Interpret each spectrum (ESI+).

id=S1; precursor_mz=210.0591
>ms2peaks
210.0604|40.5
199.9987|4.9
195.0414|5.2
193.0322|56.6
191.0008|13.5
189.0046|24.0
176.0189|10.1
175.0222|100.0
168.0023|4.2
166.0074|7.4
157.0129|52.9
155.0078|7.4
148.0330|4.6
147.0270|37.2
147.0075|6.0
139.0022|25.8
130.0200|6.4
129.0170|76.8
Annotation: Likely Citric acid, O=C(O)CC(O)(CC(=O)O)C(=O)O (C6H8O7, [M+NH4]+). Likely class: Carboxylic acids and derivatives. Retention time: 21 s.
Peaks: 129.0170 = C5H5O4+; 147.0270 = C5H7O5+; 157.0129 = C6H5O5+; 175.0222 = C6H7O6+; 176.0189 = C5H6NO6+; 193.0322 = C6H9O7+; 210.0604 = C6H12NO7+ precursor
Ranked candidates for C6H8O7 [M+NH4]+: Citric acid, O=C(O)CC(O)(CC(=O)O)C(=O)O (0.78); Isocitric acid, O=C(O)CC(C(=O)O)C(O)C(=O)O (0.03); not listed (0.19)

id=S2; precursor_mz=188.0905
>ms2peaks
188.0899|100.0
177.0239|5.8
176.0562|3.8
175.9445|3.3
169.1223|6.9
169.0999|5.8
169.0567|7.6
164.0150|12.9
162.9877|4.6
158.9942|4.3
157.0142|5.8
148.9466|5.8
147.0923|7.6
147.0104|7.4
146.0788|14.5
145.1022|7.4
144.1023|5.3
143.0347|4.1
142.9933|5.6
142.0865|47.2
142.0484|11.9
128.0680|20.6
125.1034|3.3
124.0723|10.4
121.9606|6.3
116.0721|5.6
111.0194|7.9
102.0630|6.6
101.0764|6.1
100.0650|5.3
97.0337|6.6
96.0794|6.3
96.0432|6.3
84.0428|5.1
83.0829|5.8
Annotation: Best ion formula, uncertain: C8H14NO4+. Retention time: 23 s.

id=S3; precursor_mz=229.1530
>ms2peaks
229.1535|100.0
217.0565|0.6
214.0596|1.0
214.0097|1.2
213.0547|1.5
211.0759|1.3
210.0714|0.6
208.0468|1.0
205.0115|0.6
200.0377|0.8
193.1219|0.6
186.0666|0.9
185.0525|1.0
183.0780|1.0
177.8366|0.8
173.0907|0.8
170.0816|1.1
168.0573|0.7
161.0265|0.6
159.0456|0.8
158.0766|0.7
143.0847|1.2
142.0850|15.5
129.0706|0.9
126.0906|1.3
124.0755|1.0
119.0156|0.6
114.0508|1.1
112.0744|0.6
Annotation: [M]+ of C11H21N2O3; best candidate, uncertain: Tmap, CC(C(=O)N1CCCC1C(=O)[O-])[N+](C)(C)C. A better scan would help confirm this. Retention time: 23 s.
Peaks: 112.0744 = C6H10NO+; 124.0755 = C7H10NO+; 126.0906 = C7H12NO+; 142.0850 = C7H12NO2+; 173.0907 = C7H13N2O3+; 229.1535 = C11H21N2O3+ precursor
Ranked candidates for C11H20N2O3 [M]+: Tmap, CC(C(=O)N1CCCC1C(=O)[O-])[N+](C)(C)C (0.63); not listed (0.37)

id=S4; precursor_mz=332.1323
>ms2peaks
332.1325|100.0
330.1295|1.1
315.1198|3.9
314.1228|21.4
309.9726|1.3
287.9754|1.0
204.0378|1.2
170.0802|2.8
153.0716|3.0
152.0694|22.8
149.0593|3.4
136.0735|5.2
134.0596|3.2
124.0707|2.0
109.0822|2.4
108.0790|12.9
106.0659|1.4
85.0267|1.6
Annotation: Tentatively Pyridoxine + O-Hex, Cc1ncc(COC2OC(CO)C(O)C(O)C2O)c(CO)c1O or a related isomer (C14H21NO8, [M+H]+). Likely class: Pyridines and derivatives. Retention time: 24 s.
Peaks: 85.0267 = C4H5O2+; 108.0790 = C7H10N+; 134.0596 = C8H8NO+; 136.0735 = C8H10NO+; 149.0593 = C9H9O2+; 152.0694 = C8H10NO2+; 170.0802 = C8H12NO3+; 314.1228 = C14H20NO7+; 332.1325 = C14H22NO8+ precursor
Ranked candidates for C14H21NO8 [M+H]+: Pyridoxine + O-Hex, Cc1ncc(COC2OC(CO)C(O)C(O)C2O)c(CO)c1O (0.23); Cc1ncc(COCC2OC(O)C(O)C(O)C2O)c(CO)c1O (0.06); Cc1ncc(COC2(CO)OC(CO)C(O)C2O)c(CO)c1O (0.04); not listed (0.67)

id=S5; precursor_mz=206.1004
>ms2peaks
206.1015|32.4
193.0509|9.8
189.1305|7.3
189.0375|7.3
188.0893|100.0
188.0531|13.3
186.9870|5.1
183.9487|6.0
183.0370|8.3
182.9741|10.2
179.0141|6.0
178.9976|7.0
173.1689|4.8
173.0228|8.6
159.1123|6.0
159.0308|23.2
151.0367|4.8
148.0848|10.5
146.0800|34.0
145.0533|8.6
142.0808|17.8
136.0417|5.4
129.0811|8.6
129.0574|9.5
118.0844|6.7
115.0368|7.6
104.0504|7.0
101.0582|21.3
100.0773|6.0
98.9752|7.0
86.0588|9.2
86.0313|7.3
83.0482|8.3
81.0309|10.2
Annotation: Likely formula C8H15NO5 ([M+H]+, ion C8H16NO5+). A better scan would help confirm this. Retention time: 24 s.
Peaks: 83.0482 = C5H7O+; 86.0588 = C4H8NO+; 101.0582 = C5H9O2+; 115.0368 = C5H7O3+; 118.0844 = C5H12NO2+; 146.0800 = C6H12NO3+; 188.0893 = C8H14NO4+; 206.1015 = C8H16NO5+ precursor

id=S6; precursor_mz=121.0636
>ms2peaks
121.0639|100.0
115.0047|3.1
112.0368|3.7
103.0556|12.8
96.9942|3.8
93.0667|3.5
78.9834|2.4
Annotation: Ion formula C8H9O+; adduct and structure open. A better scan would help confirm this. Retention time: 29 s.

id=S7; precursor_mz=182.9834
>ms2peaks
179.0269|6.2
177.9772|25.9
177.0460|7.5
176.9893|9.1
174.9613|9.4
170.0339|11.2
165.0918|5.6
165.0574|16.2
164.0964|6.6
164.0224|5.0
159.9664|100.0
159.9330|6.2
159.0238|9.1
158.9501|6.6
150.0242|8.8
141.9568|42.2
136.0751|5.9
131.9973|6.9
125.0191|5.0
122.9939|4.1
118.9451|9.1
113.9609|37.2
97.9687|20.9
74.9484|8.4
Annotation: Reads as inorganic or metal-containing ion. A better scan would help confirm this. Retention time: 31 s.

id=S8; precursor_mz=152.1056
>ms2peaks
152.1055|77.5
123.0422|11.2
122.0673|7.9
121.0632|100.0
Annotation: Best ion formula, uncertain: C9H14NO+. A better scan would help confirm this. Retention time: 32 s.
Peaks: 121.0632 = C8H9O+; 152.1055 = C9H14NO+ precursor

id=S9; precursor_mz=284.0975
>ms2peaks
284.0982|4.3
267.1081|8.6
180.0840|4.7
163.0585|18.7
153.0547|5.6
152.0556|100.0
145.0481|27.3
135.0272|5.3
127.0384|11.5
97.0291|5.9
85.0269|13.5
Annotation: Tentatively Guanosine, Nc1nc2c(ncn2C2OC(CO)C(O)C2O)c(=O)[nH]1 or a related isomer (C10H13N5O5, [M+H]+). Likely class: Purine nucleosides. Retention time: 33 s.
Peaks: 85.0269 = C4H5O2+; 127.0384 = C6H7O3+; 135.0272 = C4H7O5+; 145.0481 = C6H9O4+; 152.0556 = C5H6N5O+; 163.0585 = C6H11O5+
Ranked candidates for C10H13N5O5 [M+H]+: Crotonoside, Nc1nc(O)nc2c1ncn2C1OC(CO)C(O)C1O (0.05); Guanosine, Nc1nc2c(ncn2C2OC(CO)C(O)C2O)c(=O)[nH]1 (0.05); not listed (0.90)

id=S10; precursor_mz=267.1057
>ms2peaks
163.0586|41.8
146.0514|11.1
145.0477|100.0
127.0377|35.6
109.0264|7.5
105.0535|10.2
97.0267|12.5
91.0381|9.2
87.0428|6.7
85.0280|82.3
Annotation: Best ion formula, uncertain: C10H19O8+. Retention time: 35 s.
Peaks: 85.0280 = C4H5O2+; 87.0428 = C4H7O2+; 91.0381 = C3H7O3+; 97.0267 = C5H5O2+; 105.0535 = C4H9O3+; 109.0264 = C6H5O2+; 127.0377 = C6H7O3+; 145.0477 = C6H9O4+; 163.0586 = C6H11O5+

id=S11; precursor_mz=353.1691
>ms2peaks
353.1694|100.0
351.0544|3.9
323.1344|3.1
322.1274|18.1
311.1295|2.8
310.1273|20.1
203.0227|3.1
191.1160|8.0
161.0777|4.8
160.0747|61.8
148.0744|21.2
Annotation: Tentatively CNCCc1c[nH]c2ccc(OC3OC(CO)C(O)C(O)C3O)cc12 or a related isomer (C17H24N2O6, [M+H]+). Likely class: Organooxygen compounds. Retention time: 36 s.
Peaks: 148.0744 = C9H10NO+; 160.0747 = C10H10NO+; 191.1160 = C11H15N2O+; 310.1273 = C15H20NO6+; 322.1274 = C16H20NO6+; 353.1694 = C17H25N2O6+ precursor
Ranked candidates for C17H24N2O6 [M+H]+: CNCCc1c[nH]c2ccc(OC3OC(CO)C(O)C(O)C3O)cc12 (0.64); CNCCc1c[nH]c2cc(OC3OC(CO)C(O)C(O)C3O)ccc12 (in silico) (0.03); not listed (0.33)

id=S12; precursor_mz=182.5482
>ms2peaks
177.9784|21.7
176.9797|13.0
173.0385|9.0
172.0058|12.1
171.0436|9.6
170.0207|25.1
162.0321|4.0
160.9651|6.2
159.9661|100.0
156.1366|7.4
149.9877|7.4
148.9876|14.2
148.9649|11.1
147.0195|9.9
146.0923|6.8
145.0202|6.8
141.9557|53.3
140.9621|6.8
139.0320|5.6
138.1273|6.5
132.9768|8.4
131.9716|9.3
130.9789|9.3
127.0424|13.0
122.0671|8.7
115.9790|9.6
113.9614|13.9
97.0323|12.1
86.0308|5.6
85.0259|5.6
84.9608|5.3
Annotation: Reads as inorganic or metal-containing ion. Retention time: 37 s.

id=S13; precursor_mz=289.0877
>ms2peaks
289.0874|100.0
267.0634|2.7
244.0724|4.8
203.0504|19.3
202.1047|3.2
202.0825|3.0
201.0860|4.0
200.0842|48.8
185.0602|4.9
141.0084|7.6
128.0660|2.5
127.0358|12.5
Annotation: Ion formula C10H18NaO8+; adduct and structure open. A better scan would help confirm this. Retention time: 37 s.

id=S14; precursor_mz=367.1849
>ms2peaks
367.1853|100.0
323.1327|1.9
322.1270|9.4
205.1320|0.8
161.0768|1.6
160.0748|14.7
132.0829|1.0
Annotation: Tentatively CN(C)CCc1c[nH]c2ccc(OC3OC(CO)C(O)C(O)C3O)cc12 or a related isomer (C18H26N2O6, [M+H]+). Retention time: 39 s.
Peaks: 160.0748 = C10H10NO+; 205.1320 = C12H17N2O+; 322.1270 = C16H20NO6+; 367.1853 = C18H27N2O6+ precursor
Ranked candidates for C18H26N2O6 [M+H]+: CN(C)CCc1c[nH]c2ccc(OC3OC(CO)C(O)C(O)C3O)cc12 (0.54); CN(C)CCc1c[nH]c2cc(OC3OC(CO)C(O)C(O)C3O)ccc12 (0.18); not listed (0.28)

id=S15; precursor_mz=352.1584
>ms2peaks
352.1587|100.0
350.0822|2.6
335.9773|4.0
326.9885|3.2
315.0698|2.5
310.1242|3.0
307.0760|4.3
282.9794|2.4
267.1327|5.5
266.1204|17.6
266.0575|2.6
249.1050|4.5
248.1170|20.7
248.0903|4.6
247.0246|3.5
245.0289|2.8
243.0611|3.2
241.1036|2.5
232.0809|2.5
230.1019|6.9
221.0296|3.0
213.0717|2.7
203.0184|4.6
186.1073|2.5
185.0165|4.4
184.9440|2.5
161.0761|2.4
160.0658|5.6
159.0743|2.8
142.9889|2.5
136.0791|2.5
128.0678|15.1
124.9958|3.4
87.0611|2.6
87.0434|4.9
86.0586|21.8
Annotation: Low-mass fragments fit 87.0434 C4H7O2+, 86.0586 C4H8NO+. Retention time: 40 s.

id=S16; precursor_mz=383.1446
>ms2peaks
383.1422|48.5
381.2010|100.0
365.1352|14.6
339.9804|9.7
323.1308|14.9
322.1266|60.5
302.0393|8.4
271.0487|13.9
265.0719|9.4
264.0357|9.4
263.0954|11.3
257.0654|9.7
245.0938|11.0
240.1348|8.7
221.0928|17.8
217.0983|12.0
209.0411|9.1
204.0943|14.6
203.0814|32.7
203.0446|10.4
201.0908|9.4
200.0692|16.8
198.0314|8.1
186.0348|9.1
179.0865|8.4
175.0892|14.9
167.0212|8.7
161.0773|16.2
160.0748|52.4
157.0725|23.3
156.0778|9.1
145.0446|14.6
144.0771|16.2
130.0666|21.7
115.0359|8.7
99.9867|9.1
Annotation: Likely formula C17H22N2O8 ([M+H]+, ion C17H23N2O8+). A better scan would help confirm this. Retention time: 40 s.
Peaks: 160.0748 = C10H10NO+; 200.0692 = C12H10NO2+; 201.0908 = C13H13O2+; 203.0446 = C10H7N2O3+; 203.0814 = C11H11N2O2+; 209.0411 = C10H9O5+; 221.0928 = C16H13O+; 240.1348 = C16H18NO+; 245.0938 = C6H17N2O8+; 322.1266 = C16H20NO6+; 383.1422 = C17H23N2O8+ precursor

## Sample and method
Source: Citrus sinensis
Mass spectrometer: maXis 4G
Preparation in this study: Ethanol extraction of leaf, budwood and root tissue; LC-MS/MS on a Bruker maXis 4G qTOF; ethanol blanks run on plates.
Material: Leaf
Health: Survivor
Strain: Parson Brown scion
Disease rating: 2.5
Genotype: rootstock Sour Orange
Extract: ethanol
Setting: orchard grove
Study: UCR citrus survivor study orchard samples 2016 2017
